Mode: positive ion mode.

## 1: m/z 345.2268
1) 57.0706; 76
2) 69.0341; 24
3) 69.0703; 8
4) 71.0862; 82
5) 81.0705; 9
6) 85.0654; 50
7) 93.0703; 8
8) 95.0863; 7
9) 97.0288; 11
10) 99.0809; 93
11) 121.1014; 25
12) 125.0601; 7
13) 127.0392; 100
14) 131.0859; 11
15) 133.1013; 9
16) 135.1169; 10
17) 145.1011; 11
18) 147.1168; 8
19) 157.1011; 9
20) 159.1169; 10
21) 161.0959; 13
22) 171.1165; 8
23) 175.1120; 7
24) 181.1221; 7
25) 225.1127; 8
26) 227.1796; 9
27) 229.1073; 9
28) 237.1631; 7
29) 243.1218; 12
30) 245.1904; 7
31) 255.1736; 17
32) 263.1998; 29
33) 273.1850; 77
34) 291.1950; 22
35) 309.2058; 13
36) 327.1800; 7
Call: C18H33O6+; most likely C18H32O6 as [M+H]+. No structure assigned. Confidence 0.84. tR 641 s.
Peaks:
- 57.0706 C4H9+
- 69.0341 C4H5O+
- 69.0703 C5H9+
- 71.0862 C5H11+
- 81.0705 C6H9+
- 85.0654 C5H9O+
- 93.0703 C7H9+
- 95.0863 C7H11+
- 97.0288 C5H5O2+
- 99.0809 C6H11O+
- 121.1014 C9H13+
- 125.0601 C7H9O2+
- 127.0392 C6H7O3+
- 131.0859 C10H11+
- 133.1013 C10H13+
- 135.1169 C10H15+
- 145.1011 C11H13+
- 147.1168 C11H15+ loss of C7H18O6
- 157.1011 C12H13+ loss of C6H20O6
- 159.1169 C12H15+ loss of C6H18O6
- 161.0959 C11H13O+ loss of C7H20O5
- 171.1165 C13H15+ loss of C5H18O6
- 175.1120 C12H15O+ loss of C6H18O5
- 181.1221 C11H17O2+ loss of C7H16O4
- 227.1796 C17H23+ loss of CH10O6
- 229.1073 C11H17O5+ loss of C7H16O
- 245.1904 C17H25O+ loss of CH8O5
- 273.1850 C18H25O2+ loss of H8O4
- 309.2058 C18H29O4+ loss of 2 H2O
Structure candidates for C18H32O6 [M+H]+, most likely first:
- delta14-10-PhytoF, CCC(O)C=CC1OC(C(O)CCCCCCCC(=O)O)CC1O (7%)
- FA 18:2+4O, CCC(O)C1CC(O)C(C=CC(O)CCCCCCCC(=O)O)O1 (6%)
- other (87%)

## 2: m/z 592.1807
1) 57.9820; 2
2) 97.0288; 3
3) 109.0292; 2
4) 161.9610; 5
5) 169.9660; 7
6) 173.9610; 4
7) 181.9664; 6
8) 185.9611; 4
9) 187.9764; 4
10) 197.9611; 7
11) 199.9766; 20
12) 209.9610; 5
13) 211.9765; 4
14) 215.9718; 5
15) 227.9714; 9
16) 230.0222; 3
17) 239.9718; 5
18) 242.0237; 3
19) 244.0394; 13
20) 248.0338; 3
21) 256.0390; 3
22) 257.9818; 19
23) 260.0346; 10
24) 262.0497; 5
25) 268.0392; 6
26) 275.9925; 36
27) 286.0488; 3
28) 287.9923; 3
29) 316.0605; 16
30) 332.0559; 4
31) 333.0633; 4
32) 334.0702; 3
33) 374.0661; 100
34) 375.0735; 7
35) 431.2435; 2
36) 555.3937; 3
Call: Ranked ion formulas (unconfirmed): C23H34N3O13S+, score 0.83. Assuming C23H34N3O13S+: fragment formulas: 374.0661 C13H16N3O8S+, 332.0559 C11H14N3O7S+, 275.9925 C7H6N3O7S+, 257.9818 C7H4N3O6S+, 185.9611 C4N3O4S+, 169.9660 C4N3O3S+. tR 642 s.

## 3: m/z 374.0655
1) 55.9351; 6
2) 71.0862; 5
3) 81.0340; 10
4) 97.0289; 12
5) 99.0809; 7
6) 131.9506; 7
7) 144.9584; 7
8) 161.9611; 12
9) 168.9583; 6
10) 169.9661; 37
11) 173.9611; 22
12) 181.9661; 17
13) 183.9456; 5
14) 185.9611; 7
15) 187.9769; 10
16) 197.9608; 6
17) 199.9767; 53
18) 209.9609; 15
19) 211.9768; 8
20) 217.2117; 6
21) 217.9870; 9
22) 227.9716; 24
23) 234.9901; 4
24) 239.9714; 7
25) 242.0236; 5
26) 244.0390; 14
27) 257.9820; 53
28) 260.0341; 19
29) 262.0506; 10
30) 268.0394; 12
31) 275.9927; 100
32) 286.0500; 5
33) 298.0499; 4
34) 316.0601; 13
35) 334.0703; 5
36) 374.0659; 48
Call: Probably not a sample metabolite as such: iron adduct ion, FeC14H22O8+. Confidence 0.83. tR 642 s.

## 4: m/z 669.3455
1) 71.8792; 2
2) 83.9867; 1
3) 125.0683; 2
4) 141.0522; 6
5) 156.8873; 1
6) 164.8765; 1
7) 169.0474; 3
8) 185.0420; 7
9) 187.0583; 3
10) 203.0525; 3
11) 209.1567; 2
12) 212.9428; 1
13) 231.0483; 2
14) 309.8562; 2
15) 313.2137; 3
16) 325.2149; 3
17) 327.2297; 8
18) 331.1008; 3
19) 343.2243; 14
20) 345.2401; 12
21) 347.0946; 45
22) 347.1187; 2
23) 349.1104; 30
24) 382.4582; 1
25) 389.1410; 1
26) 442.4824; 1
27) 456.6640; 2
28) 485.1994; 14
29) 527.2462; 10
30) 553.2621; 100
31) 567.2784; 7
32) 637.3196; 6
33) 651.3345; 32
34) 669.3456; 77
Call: Tentative composition C32H54NaO13+. Confidence 0.83. tR 643 s.
Peaks:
- 141.0522 C5H10NaO3+
- 185.0420 C6H10NaO5+
- 327.2297 C20H32NaO2+
- 343.2243 C20H32NaO3+
- 345.2401 C20H34NaO3+
- 347.0946 C12H20NaO10+
- 349.1104 C12H22NaO10+
- 485.1994 C21H34NaO11+ loss of C11H20O2
- 527.2462 C24H40NaO11+ loss of C8H14O2
- 553.2621 C26H42NaO11+ loss of C6H12O2
- 567.2784 C27H44NaO11+ loss of C5H10O2
- 637.3196 C31H50NaO12+ loss of CH4O
- 651.3345 C32H52NaO12+ loss of H2O
- 669.3456 precursor

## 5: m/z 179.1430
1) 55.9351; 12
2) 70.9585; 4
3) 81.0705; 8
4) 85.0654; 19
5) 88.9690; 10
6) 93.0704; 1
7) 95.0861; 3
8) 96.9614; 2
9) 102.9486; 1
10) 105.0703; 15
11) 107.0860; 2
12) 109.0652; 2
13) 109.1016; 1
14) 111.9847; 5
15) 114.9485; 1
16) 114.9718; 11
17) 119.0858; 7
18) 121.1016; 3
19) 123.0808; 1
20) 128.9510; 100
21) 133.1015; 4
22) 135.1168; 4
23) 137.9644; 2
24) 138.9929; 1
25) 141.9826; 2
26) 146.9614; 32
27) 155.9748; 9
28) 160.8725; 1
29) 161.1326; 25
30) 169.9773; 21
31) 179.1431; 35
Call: Tentative composition C12H19O+. Much of the strong signal is not assigned to this ion. tR 644 s.

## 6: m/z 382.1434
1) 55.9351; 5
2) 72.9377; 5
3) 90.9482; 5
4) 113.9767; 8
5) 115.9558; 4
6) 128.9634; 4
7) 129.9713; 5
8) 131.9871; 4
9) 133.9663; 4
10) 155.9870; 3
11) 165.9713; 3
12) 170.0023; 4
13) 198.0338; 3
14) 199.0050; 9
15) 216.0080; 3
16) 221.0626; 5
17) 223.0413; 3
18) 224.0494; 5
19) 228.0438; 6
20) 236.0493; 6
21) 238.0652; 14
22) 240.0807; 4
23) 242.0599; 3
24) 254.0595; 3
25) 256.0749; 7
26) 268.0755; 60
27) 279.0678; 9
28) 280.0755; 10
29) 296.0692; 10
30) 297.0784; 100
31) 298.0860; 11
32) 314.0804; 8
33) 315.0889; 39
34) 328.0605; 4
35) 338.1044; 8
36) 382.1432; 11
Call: Probably not a sample metabolite as such: iron adduct ion, FeC15H33NO4Cl+. Confidence 0.81. tR 647 s.

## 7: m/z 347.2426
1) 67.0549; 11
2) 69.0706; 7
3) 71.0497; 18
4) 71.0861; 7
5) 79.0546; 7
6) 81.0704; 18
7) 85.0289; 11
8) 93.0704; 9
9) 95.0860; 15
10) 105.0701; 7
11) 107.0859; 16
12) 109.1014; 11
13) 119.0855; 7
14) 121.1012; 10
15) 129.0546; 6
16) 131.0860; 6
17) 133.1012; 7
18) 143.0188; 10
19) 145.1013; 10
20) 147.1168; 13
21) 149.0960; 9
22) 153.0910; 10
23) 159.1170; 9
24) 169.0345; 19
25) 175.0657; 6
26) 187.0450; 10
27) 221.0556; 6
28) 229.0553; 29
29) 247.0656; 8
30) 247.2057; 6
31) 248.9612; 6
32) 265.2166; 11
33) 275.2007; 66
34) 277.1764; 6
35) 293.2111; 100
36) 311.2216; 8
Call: C18H35O6+; most likely C18H34O6 as [M+H]+. No structure assigned. Confidence 0.97. tR 647 s.
Peaks:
- 67.0549 C5H7+
- 69.0706 C5H9+
- 71.0497 C4H7O+
- 71.0861 C5H11+
- 79.0546 C6H7+
- 81.0704 C6H9+
- 85.0289 C4H5O2+
- 93.0704 C7H9+
- 95.0860 C7H11+
- 105.0701 C8H9+
- 107.0859 C8H11+
- 109.1014 C8H13+
- 119.0855 C9H11+
- 121.1012 C9H13+
- 129.0546 C6H9O3+
- 131.0860 C10H11+
- 133.1012 C10H13+
- 145.1013 C11H13+
- 147.1168 C11H15+
- 149.0960 C10H13O+ loss of C8H22O5
- 153.0910 C9H13O2+ loss of C9H22O4
- 159.1170 C12H15+ loss of C6H20O6
- 247.2057 C17H27O+ loss of CH8O5
- 265.2166 C17H29O2+ loss of CH6O4
- 275.2007 C18H27O2+ loss of H8O4
- 293.2111 C18H29O3+ loss of 3 H2O
- 311.2216 C18H31O4+ loss of 2 H2O
Structure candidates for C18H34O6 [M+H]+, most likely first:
- Phloionic acid, O=C(O)CCCCCCCC(O)C(O)CCCCCCCC(=O)O (16%)
- CCCCCC(O)C(O)C1OC1C(O)CCCCCCCC(=O)O (4%)
- other (80%)

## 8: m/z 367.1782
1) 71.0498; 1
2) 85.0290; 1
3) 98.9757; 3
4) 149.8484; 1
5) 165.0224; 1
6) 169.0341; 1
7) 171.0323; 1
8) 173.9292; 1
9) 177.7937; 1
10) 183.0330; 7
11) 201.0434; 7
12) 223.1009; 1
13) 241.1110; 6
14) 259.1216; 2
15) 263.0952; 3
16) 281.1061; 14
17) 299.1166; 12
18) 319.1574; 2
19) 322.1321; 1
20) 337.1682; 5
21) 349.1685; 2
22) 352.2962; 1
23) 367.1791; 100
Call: Ranked ion formulas (unconfirmed): C16H31O7S+, score 0.90; C19H28ClN2O3+, score 0.10. The first would be C16H30O7S as [M+H]+. Assuming C16H31O7S+: assigned ions: 349.1685 C16H29O6S+, 337.1682 C15H29O6S+, 319.1574 C15H27O5S+, 299.1166 C11H23O7S+, 281.1061 C11H21O6S+, 263.0952 C11H19O5S+, 241.1110 C9H21O5S+, 223.1009 C9H19O4S+, 201.0434 C5H13O6S+, 183.0330 C5H11O5S+, 171.0323 C4H11O5S+, 169.0341 C4H9O7+, 165.0224 C5H9O4S+, 98.9757 H3O4S+, 85.0290 C4H5O2+, 71.0498 C4H7O+. Losses from the precursor: H2O to 349.1685, CH2O to 337.1682, C5H8 to 299.1166. tR 648 s.

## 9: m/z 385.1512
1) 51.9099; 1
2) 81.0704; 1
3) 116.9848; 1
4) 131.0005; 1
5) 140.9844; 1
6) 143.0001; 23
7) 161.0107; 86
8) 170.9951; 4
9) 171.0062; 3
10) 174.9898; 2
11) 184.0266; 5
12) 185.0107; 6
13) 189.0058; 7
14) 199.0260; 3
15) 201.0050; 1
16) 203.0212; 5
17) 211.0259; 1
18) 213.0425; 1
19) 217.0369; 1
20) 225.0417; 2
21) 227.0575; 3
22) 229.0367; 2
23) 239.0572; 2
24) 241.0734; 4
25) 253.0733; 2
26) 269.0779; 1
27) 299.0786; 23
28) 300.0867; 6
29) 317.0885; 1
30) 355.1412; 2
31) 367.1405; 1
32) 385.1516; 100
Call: Tentative composition C14H26N4NaO5S+. Confidence 0.51. tR 649 s.
Peaks:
- 241.0734 C7H14N4NaO2S+ loss of C7H12O3
- 299.0786 C9H16N4NaO4S+ loss of C5H10O
- 385.1516 precursor

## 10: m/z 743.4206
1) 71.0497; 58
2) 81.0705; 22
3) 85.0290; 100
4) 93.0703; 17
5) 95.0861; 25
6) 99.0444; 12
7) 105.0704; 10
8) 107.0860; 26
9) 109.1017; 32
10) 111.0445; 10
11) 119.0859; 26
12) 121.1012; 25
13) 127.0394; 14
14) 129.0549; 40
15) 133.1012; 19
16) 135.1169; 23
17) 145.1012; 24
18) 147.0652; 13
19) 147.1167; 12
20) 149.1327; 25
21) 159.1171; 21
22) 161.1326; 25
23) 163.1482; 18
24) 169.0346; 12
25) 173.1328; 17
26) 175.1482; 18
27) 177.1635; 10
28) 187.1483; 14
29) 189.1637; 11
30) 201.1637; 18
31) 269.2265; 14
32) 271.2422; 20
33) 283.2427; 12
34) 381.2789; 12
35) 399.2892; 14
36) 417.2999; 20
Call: C38H63O14+; most likely C38H62O14 as [M+H]+. No structure assigned. Likely class: Prenol lipids. Confidence 0.81. tR 651 s.
Peaks:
- 71.0497 C4H7O+
- 81.0705 C6H9+
- 85.0290 C4H5O2+
- 93.0703 C7H9+
- 95.0861 C7H11+
- 99.0444 C5H7O2+
- 105.0704 C8H9+
- 107.0860 C8H11+
- 109.1017 C8H13+
- 111.0445 C6H7O2+
- 119.0859 C9H11+
- 121.1012 C9H13+
- 127.0394 C6H7O3+
- 129.0549 C6H9O3+
- 133.1012 C10H13+
- 135.1169 C10H15+
- 145.1012 C11H13+
- 147.0652 C6H11O4+
- 147.1167 C11H15+
- 149.1327 C11H17+
- 159.1171 C12H15+
- 161.1326 C12H17+
- 163.1482 C12H19+
- 169.0346 C4H9O7+
- 173.1328 C13H17+
- 175.1482 C13H19+
- 177.1635 C13H21+
- 187.1483 C14H19+
- 189.1637 C14H21+
- 201.1637 C15H21+
- 269.2265 C20H29+
- 271.2422 C20H31+
- 283.2427 C21H31+
- 381.2789 C26H37O2+
- 399.2892 C26H39O3+
- 417.2999 C26H41O4+

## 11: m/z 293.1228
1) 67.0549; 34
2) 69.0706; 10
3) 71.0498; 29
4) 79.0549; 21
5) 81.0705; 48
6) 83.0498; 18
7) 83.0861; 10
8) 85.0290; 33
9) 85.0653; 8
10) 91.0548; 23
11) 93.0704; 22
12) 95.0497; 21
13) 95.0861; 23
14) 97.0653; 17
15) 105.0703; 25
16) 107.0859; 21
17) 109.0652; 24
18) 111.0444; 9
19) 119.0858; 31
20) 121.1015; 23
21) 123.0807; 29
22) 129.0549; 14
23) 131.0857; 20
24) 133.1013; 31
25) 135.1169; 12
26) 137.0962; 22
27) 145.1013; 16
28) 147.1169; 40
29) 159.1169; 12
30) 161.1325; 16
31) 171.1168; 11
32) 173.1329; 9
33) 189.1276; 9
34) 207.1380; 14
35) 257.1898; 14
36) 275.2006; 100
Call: Ion formula C12H21O8+; adduct and structure open. A better scan would help confirm this. Confidence 0.97. tR 651 s.
Peaks:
- 67.0549 C5H7+
- 69.0706 C5H9+
- 71.0498 C4H7O+
- 79.0549 C6H7+
- 81.0705 C6H9+
- 83.0498 C5H7O+
- 83.0861 C6H11+
- 85.0290 C4H5O2+
- 85.0653 C5H9O+
- 91.0548 C7H7+
- 93.0704 C7H9+
- 95.0497 C6H7O+ loss of C6H14O7
- 95.0861 C7H11+ loss of C5H10O8
- 97.0653 C6H9O+ loss of C6H12O7
- 105.0703 C8H9+ loss of C4H12O8
- 107.0859 C8H11+ loss of C4H10O8
- 109.0652 C7H9O+ loss of C5H12O7
- 111.0444 C6H7O2+ loss of C6H14O6
- 119.0858 C9H11+ loss of C3H10O8
- 121.1015 C9H13+ loss of C3H8O8
- 123.0807 C8H11O+ loss of C4H10O7
- 129.0549 C6H9O3+ loss of C6H12O5
- 131.0857 C10H11+ loss of C2H10O8
- 133.1013 C10H13+ loss of C2H8O8
- 135.1169 C10H15+ loss of C2H6O8
- 137.0962 C9H13O+ loss of C3H8O7
- 145.1013 C11H13+ loss of CH8O8
- 147.1169 C11H15+ loss of CH6O8
Structure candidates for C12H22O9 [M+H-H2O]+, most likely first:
- alpha-Rha-(1->2)-Rha, CC1OC(OC2C(O)OC(C)C(O)C2O)C(O)C(O)C1O (20%)
- CC1OC(OC2C(C)OC(O)C(O)C2O)C(O)C(O)C1O (3%)
- other (77%)

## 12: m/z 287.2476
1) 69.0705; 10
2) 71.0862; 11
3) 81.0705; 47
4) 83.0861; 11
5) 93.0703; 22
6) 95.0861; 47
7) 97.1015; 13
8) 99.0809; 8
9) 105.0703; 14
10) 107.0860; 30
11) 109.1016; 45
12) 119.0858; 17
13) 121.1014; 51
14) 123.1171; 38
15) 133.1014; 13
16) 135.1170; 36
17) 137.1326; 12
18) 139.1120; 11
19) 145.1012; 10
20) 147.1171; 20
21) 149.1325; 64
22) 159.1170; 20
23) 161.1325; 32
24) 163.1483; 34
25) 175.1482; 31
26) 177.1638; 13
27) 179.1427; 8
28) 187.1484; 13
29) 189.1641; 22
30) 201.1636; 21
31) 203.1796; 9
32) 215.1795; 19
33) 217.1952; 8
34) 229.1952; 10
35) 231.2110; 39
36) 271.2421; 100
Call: Fragments with one fitting formula: 163.1483 C12H19+, 161.1325 C12H17+, 159.1170 C12H15+, 149.1325 C11H17+, 147.1171 C11H15+, 145.1012 C11H13+, 137.1326 C10H17+, 135.1170 C10H15+, 133.1014 C10H13+, 123.1171 C9H15+, 121.1014 C9H13+, 119.0858 C9H11+, 109.1016 C8H13+, 107.0860 C8H11+, 105.0703 C8H9+, 97.1015 C7H13+, 95.0861 C7H11+, 93.0703 C7H9+, 83.0861 C6H11+, 81.0705 C6H9+, 71.0862 C5H11+, 69.0705 C5H9+. tR 651 s.

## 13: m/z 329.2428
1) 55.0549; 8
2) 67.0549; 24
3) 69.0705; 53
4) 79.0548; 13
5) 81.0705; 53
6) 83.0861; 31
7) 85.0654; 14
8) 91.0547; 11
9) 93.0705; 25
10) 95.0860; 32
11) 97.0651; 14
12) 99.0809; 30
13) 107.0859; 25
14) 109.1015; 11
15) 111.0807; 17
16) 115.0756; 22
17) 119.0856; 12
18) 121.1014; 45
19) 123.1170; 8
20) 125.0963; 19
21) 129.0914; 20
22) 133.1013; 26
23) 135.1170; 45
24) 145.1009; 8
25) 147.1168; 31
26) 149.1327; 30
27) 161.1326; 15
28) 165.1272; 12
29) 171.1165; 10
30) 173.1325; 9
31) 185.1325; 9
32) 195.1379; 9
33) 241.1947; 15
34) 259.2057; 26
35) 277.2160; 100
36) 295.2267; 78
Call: Fragments with one fitting formula: 149.1327 C11H17+, 135.1170 C10H15+, 129.0914 C7H13O2+, 125.0963 C8H13O+, 123.1170 C9H15+, 121.1014 C9H13+, 119.0856 C9H11+, 115.0756 C6H11O2+, 111.0807 C7H11O+, 109.1015 C8H13+, 107.0859 C8H11+, 99.0809 C6H11O+, 97.0651 C6H9O+, 95.0860 C7H11+, 93.0705 C7H9+, 91.0547 C7H7+, 85.0654 C5H9O+, 83.0861 C6H11+, 81.0705 C6H9+, 79.0548 C6H7+, 69.0705 C5H9+, 67.0549 C5H7+, 55.0549 C4H7+. tR 652 s.

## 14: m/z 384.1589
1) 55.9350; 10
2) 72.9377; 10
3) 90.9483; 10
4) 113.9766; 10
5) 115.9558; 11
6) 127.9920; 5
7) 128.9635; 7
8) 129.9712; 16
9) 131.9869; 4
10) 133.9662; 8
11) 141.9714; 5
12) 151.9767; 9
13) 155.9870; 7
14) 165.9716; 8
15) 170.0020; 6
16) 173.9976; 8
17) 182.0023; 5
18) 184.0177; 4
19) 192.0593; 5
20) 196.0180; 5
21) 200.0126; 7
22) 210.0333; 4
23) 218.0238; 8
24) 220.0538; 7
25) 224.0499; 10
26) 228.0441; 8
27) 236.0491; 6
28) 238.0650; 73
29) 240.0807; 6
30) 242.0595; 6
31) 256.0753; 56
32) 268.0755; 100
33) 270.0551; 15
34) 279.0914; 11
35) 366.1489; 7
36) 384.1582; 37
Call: Ranked ion formulas (unconfirmed): C17H26N3O5S+, score 0.62. The first would be C17H25N3O5S as [M+H]+. Assuming C17H26N3O5S+: assigned ions: 366.1489 C17H24N3O4S+, 270.0551 C10H12N3O4S+, 268.0755 C11H14N3O3S+, 256.0753 C10H14N3O3S+, 242.0595 C9H12N3O3S+, 240.0807 C10H14N3O2S+, 238.0650 C10H12N3O2S+, 236.0491 C10H10N3O2S+, 228.0441 C8H10N3O3S+, 224.0499 C9H10N3O2S+, 220.0538 C10H10N3OS+, 218.0238 C6H8N3O4S+, 210.0333 C8H8N3O2S+, 200.0126 C6H6N3O3S+, 196.0180 C7H6N3O2S+, 192.0593 C9H10N3S+, 184.0177 C6H6N3O2S+, 182.0023 C6H4N3O2S+, 173.9976 C4H4N3O3S+, 170.0020 C5H4N3O2S+, 155.9870 C4H2N3O2S+, 141.9714 C3N3O2S+, 127.9920 C3H2N3OS+. tR 652 s.

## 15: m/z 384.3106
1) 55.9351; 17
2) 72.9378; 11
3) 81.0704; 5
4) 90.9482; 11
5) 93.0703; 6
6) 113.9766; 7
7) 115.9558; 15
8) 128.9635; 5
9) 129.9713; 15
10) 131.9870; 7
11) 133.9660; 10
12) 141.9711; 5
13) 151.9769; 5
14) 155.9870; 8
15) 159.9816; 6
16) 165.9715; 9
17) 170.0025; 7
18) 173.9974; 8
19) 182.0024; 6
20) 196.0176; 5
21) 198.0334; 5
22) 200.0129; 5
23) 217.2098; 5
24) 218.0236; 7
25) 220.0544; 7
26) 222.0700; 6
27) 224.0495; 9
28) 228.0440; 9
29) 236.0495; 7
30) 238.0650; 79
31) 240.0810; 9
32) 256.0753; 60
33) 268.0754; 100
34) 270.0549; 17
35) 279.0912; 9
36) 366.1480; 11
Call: Fragments with one fitting formula: 93.0703 C7H9+, 81.0704 C6H9+. tR 654 s.

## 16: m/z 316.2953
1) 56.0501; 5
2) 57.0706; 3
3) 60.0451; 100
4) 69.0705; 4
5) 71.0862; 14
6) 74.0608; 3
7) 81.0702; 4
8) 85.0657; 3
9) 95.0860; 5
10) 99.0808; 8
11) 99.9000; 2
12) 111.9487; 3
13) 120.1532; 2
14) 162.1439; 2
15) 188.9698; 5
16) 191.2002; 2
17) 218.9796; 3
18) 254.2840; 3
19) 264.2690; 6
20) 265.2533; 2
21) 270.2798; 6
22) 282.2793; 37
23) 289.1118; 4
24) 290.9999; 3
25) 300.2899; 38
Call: Fragments with one fitting formula: 99.0808 C6H11O+, 95.0860 C7H11+, 71.0862 C5H11+, 60.0451 C2H6NO+, 56.0501 C3H6N+. tR 655 s.

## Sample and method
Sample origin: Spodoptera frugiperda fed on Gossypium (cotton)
MS platform: Q Exactive
Preparation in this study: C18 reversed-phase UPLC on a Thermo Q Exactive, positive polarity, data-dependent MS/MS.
Sample metadata: method: C18 reversed phase UPLC, positive mode, Q Exactive; material: larval faeces
Data set: Massive Cotton pos gutcontent faeces
